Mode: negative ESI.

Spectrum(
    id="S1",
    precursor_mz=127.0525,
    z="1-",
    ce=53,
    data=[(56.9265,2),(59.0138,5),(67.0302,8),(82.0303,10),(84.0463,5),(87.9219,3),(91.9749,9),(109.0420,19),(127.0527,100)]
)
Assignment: Losses from the precursor: H2O to 109.0420, HNCO to 84.0463. RT = 12.0 min

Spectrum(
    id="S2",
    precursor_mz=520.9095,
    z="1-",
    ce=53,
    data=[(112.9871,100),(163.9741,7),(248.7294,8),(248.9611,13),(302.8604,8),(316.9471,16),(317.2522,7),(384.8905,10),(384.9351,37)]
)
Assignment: Reads as inorganic or metal-containing ion. RT = 12.0 min

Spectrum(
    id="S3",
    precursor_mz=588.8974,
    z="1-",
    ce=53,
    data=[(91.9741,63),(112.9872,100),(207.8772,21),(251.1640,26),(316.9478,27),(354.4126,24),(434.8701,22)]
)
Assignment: Reads as inorganic or metal-containing ion. RT = 12.0 min

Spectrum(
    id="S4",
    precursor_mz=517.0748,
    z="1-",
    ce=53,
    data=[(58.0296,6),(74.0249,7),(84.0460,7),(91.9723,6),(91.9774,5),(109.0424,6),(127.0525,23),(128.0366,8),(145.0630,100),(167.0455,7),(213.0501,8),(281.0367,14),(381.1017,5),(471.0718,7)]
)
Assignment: No annotation. RT = 12.0 min

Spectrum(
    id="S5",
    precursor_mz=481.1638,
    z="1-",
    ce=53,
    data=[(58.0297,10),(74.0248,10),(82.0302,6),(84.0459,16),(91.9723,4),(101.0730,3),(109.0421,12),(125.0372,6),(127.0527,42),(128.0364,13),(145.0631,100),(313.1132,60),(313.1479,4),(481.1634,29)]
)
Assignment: Reads as magnesium adduct ion (MgC15H29N4O12-). RT = 12.0 min

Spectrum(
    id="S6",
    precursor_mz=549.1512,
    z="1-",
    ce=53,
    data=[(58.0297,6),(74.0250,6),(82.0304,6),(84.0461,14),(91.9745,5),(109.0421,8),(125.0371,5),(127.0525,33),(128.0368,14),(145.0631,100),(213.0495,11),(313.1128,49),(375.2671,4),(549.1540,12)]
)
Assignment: No confident match or formula. RT = 12.0 min

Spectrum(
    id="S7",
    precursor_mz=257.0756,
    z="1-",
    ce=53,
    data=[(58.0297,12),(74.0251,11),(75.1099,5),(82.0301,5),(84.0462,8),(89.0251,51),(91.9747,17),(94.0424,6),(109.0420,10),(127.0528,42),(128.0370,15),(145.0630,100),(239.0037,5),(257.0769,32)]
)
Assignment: Unknown. RT = 12.0 min

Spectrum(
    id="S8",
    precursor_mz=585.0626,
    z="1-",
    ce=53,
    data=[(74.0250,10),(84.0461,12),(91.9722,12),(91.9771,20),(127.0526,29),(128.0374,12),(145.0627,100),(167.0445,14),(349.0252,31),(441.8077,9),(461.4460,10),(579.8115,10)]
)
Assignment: Unassigned. RT = 12.0 min

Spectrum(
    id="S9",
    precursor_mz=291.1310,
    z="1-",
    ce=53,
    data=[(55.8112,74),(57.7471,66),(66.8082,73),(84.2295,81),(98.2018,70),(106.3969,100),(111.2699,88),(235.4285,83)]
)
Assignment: The ion is C10H19N4O6-. A better scan would help confirm this. Some main peaks are unassigned, so the spectrum may be mixed. RT = 12.1 min

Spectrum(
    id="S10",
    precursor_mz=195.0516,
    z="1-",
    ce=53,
    data=[(59.0136,47,"C2H3O2-"),(71.0140,13,"C3H3O2-"),(71.8765,6),(72.9932,15,"C2HO3-"),(75.0089,100,"C2H3O3-"),(89.8621,6),(127.0521,10),(177.0419,10,"C6H9O6- loss of H2O"),(195.0518,85,"C6H11O7- precursor")]
)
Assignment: The ion is C6H11O7-. RT = 12.1 min

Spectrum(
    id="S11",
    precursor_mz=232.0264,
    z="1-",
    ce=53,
    data=[(60.9751,11,"CHOS-"),(63.9623,28),(72.0090,6,"C2H2NO2-"),(76.9705,15,"CHO2S-"),(79.9578,25),(100.0416,18,"C4H6NO2-"),(149.0163,7),(164.0399,100,"C5H10NO3S- loss of CHNaO2"),(212.9755,7)]
)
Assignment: [M-H+HCOONa]- of C5H11NO3S; a weak lead is Methionine sulfoxide, C[S+]([O-])CCC(N)C(=O)O or something close to it. Another ion of the same compound would help confirm this. RT = 12.1 min

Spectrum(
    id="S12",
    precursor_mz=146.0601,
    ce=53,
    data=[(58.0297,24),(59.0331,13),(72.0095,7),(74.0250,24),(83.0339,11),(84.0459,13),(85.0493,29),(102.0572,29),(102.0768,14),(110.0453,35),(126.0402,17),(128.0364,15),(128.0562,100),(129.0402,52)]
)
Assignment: Unknown. The spectrum may be mixed. RT = 12.1 min

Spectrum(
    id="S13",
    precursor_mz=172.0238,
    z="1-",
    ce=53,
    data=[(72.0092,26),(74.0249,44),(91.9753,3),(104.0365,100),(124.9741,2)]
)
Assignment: Unknown. RT = 12.1 min

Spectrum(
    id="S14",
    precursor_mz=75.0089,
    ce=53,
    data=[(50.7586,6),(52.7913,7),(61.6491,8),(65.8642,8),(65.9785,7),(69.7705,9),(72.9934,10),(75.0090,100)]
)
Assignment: The ion is C2H3O3-. Possibly formed in the source. RT = 12.1 min

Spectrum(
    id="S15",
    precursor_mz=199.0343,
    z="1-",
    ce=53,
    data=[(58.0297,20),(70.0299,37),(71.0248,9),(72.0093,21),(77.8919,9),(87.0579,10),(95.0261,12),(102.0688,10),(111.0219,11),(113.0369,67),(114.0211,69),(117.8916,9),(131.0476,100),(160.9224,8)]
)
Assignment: Not annotated. RT = 12.1 min

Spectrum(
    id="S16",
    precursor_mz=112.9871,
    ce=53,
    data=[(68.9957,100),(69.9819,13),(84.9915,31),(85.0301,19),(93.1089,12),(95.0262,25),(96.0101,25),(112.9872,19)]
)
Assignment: Losses from the precursor: CO to 84.9915, HNCO to 69.9819. RT = 12.2 min

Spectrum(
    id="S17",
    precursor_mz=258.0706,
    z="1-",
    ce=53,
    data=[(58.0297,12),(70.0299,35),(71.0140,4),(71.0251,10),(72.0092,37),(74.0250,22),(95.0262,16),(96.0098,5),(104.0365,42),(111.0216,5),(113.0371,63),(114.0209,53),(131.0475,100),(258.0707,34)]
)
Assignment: No annotation. RT = 12.2 min

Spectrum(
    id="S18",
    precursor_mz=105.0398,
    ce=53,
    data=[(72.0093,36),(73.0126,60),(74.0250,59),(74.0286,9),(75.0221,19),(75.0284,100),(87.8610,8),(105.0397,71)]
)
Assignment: Unassigned. RT = 12.2 min

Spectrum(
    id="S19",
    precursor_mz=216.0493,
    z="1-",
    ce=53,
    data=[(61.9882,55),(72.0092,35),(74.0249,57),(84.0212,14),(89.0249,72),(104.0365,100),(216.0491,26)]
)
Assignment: No confident match or formula. RT = 12.2 min

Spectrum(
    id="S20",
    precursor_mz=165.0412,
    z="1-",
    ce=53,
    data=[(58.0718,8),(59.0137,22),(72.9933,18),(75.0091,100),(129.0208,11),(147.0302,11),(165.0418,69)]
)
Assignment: Losses from the precursor: 2 H2O to 129.0208. RT = 12.2 min

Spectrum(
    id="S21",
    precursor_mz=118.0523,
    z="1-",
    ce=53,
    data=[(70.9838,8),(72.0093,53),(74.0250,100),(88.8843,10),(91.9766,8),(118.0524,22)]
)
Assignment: No annotation. RT = 12.2 min

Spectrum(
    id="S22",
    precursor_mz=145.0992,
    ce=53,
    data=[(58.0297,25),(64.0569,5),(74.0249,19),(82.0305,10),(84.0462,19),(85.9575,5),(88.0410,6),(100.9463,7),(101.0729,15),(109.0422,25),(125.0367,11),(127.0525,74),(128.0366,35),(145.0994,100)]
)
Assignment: No confident match or formula. The spectrum may be mixed. RT = 12.2 min

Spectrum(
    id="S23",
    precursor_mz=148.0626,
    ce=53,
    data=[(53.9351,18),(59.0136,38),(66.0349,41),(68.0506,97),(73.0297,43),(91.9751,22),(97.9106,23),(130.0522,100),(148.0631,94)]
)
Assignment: Losses from the precursor: H2O to 130.0522. RT = 12.2 min

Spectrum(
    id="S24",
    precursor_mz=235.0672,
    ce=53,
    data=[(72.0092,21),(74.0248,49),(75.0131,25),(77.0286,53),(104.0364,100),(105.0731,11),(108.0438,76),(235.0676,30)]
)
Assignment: No confident match or formula. RT = 12.2 min

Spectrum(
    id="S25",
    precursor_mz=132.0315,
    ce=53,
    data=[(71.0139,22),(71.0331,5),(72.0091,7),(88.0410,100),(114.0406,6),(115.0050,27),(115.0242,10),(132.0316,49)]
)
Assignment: Losses from the precursor: NH3 to 115.0050. RT = 12.3 min

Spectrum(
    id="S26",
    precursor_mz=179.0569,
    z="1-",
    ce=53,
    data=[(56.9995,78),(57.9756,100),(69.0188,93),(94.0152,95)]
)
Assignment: Ion formula probably C7H7N4O2-. Some main peaks are unassigned, so the spectrum may be mixed. RT = 12.3 min

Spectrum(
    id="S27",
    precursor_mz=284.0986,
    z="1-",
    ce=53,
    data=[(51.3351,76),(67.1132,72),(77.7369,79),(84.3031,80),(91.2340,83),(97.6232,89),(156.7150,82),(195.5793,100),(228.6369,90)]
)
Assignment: Ion formula probably C9H18NO9-. A better scan would help confirm this. Some main peaks are unassigned, so the spectrum may be mixed. RT = 12.3 min

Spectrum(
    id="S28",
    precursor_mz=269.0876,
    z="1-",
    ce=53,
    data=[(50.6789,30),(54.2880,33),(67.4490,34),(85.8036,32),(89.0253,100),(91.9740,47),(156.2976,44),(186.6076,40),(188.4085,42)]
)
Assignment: Ion formula probably C9H17O9-. A better scan would help confirm this. Some main peaks are unassigned, so the spectrum may be mixed. RT = 12.3 min

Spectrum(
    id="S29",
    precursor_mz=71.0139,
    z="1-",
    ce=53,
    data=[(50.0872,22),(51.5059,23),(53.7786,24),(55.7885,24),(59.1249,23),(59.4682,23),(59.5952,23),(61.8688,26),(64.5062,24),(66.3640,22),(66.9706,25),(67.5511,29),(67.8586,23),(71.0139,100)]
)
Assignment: Ion formula probably C3H3O2-. Another ion of the same compound would help confirm this. Some main peaks are unassigned, so the spectrum may be mixed. RT = 12.4 min

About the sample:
Source: Rattus norvegicus
Mass spectrometer: Thermo Q Exactive Orbitrap
Study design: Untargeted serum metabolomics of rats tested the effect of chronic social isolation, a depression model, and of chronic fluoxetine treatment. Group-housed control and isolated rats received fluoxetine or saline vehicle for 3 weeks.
Run details: health: chronic social isolation (depression model); material: serum; treatment: fluoxetine; dose: 15 mg/kg/day; time: 3 weeks treatment
Study: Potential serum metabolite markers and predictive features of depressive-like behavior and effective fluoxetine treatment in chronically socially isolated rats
